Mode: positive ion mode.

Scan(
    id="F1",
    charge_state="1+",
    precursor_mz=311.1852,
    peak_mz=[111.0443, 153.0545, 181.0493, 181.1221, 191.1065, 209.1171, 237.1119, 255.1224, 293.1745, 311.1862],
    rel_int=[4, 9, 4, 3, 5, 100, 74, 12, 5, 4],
    assignment=["C6H7O2+", "C8H9O3+", "C9H9O4+", "", "C12H15O2+", "C12H17O3+", "C13H17O4+ (C4H10O lost)", "C13H19O5+ (C4H8 lost)", "C17H25O4+ (H2O lost)", "precursor"]
)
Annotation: C17H27O5+; most likely C17H26O5 as [M+H]+. No structure assigned. It comes off at 553 s.

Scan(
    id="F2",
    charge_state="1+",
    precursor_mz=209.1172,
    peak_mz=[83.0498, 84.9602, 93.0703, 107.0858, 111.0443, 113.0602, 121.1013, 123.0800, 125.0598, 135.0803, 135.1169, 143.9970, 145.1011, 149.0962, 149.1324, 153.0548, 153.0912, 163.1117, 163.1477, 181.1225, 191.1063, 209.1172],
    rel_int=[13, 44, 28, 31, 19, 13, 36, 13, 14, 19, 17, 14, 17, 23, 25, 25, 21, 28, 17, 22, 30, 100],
    assignment=["C5H7O+", "", "C7H9+", "C8H11+", "C6H7O2+ (C6H10O lost)", "C6H9O2+ (C6H8O lost)", "C9H13+ (C3H4O3 lost)", "C8H11O+ (C4H6O2 lost)", "C7H9O2+ (C5H8O lost)", "C9H11O+ (C3H6O2 lost)", "C10H15+ (C2H2O3 lost)", "", "C11H13+ (CH2O2 + H2O lost)", "C10H13O+ (C2H4O2 lost)", "", "C8H9O3+ (C4H8 lost)", "C9H13O2+ (C3H4O lost)", "C11H15O+ (CH2O2 lost)", "", "C11H17O2+ (CO lost)", "C12H15O2+ (H2O lost)", "precursor"]
)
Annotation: The ion is C12H17O3+. It comes off at 554 s.

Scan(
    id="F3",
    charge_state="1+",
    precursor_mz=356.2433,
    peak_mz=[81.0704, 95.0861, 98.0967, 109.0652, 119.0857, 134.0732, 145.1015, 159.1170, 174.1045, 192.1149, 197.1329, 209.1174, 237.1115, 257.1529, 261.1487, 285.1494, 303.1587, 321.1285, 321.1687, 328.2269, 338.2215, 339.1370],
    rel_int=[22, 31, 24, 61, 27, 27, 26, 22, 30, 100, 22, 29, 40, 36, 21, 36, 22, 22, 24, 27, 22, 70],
    assignment=["C6H9+", "C7H11+", "", "C7H9O+", "C9H11+", "C9H10O+•", "C11H13+", "C12H15+", "C12H14O+•", "C12H16O2+•", "", "C12H17O3+", "", "", "C16H21O3+ (C3H13NO2 lost)", "", "", "", "", "", "", ""]
)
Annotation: Best ion formula, uncertain: C19H34NO5+. It comes off at 555 s.

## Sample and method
Source given for the study: environmental samples
Acquired on: Q Exactive
Preparation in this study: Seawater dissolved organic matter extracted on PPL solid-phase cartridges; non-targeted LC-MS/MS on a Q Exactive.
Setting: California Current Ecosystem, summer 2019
Extract: PPL solid-phase extraction
Material: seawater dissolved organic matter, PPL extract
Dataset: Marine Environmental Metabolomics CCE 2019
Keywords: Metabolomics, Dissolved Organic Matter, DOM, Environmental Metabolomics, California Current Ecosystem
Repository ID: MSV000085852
